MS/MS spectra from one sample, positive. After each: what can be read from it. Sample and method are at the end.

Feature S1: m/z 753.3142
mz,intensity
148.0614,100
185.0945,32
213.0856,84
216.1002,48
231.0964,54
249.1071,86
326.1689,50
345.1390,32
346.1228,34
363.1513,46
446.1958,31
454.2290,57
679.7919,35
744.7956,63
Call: No confident match or formula. Eluted at 163 s.

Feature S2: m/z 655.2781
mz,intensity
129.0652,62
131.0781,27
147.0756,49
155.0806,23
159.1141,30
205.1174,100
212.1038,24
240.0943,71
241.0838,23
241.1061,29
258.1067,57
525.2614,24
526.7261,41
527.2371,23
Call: Unassigned. Eluted at 195 s.

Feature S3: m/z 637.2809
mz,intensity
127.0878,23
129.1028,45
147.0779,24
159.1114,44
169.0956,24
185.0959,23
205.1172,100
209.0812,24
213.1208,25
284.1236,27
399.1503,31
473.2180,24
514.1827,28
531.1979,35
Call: Fragments with one fitting formula: 127.0878 C6H11N2O+. Eluted at 195 s.

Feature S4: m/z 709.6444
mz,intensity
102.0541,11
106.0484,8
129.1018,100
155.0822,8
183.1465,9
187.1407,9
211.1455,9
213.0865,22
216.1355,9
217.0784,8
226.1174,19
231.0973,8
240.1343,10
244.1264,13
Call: Fragments with one fitting formula: 106.0484 C3H8NO3+, 102.0541 C4H8NO2+. Eluted at 231 s.

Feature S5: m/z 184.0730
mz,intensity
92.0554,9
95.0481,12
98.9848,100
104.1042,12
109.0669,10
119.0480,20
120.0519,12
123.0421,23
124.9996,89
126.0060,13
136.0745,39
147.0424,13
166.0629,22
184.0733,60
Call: Likely Phosphocholine, C[N+](C)(C)CCOP(=O)([O-])O (C5H15NO4P, [M]+). This scan alone may not settle the call. Estimated probability 0.87. Eluted at 21 s.
Ranked candidates for C5H14NO4P [M]+: Phosphocholine, C[N+](C)(C)CCOP(=O)([O-])O: 0.87; something else: 0.13
Peak assignments: 98.9848 = H4O4P+ loss of C5H11N; 124.9996 = C2H6O4P+ loss of C3H9N; 166.0629 = C5H13NO3P+ loss of H2O; 184.0733 = C5H15NO4P+ (precursor)

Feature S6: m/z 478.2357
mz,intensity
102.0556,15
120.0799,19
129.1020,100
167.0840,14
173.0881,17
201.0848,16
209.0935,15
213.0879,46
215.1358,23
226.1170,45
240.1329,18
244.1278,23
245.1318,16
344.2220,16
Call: Fragments with one fitting formula: 102.0556 C4H8NO2+. Eluted at 222 s.

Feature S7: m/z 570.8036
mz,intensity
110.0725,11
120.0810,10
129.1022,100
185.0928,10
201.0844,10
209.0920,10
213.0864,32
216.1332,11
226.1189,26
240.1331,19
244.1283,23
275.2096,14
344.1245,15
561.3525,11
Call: Fragments with one fitting formula: 120.0810 C8H10N+. Eluted at 217 s.

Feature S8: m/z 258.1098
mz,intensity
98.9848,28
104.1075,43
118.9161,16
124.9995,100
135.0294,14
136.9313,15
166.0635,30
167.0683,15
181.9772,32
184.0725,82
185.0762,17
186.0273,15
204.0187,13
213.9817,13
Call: Ion formula C8H21NO6P+; adduct and structure open. Eluted at 52 s.

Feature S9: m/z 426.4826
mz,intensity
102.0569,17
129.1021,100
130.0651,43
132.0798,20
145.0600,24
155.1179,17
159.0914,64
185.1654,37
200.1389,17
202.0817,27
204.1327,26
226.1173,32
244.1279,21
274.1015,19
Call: Fragments with one fitting formula: 145.0600 C5H9N2O3+, 130.0651 C9H8N+. Commonly read as 130.0651 (indole methylene), though other structures fit. Eluted at 197 s.

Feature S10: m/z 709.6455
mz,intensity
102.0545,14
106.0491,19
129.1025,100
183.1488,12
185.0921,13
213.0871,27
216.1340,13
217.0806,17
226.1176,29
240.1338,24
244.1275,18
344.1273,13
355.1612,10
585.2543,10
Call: Tentative formulas, best first: C43H85N2O5+ 0.32. Fragments with one fitting formula: 106.0491 C3H8NO3+, 102.0545 C4H8NO2+. Eluted at 224 s.

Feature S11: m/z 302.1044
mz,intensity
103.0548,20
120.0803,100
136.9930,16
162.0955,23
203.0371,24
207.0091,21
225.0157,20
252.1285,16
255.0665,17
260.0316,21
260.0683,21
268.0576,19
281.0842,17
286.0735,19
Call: Tentative formulas, best first: C13H20NO5S+ 0.08. Fragments with one fitting formula: 103.0548 C8H7+. Eluted at 170 s.

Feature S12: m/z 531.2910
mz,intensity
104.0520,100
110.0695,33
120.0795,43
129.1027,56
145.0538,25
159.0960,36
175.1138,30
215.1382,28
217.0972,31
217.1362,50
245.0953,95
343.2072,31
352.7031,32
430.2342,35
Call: Unassigned. Eluted at 235 s.

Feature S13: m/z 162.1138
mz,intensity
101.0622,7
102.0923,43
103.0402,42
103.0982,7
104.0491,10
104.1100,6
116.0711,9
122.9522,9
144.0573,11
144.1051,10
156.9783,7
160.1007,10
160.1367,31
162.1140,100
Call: Ion formula C7H16NO3+; adduct and structure open. This scan alone may not settle the call. Eluted at 16 s.

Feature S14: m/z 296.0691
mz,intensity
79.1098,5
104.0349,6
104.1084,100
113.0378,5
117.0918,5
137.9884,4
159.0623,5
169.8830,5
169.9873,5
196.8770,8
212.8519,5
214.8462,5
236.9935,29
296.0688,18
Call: Tentative formulas, best first: C12H14N3O4S+ 0.29. Eluted at 15 s.

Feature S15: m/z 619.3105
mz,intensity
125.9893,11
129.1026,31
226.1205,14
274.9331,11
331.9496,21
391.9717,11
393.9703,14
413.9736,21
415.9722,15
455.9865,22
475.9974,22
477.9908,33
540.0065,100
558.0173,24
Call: Best ion formula, uncertain: C29H43N6O9+. This ion alone may not settle the call. Much of the strong signal is not assigned to this ion. Eluted at 233 s.

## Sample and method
Organism or sample type: Mus musculus
MS platform: maXis
Preparation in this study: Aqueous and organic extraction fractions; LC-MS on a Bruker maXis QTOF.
Extract: aqueous
Study: Mouse dataset
Accession: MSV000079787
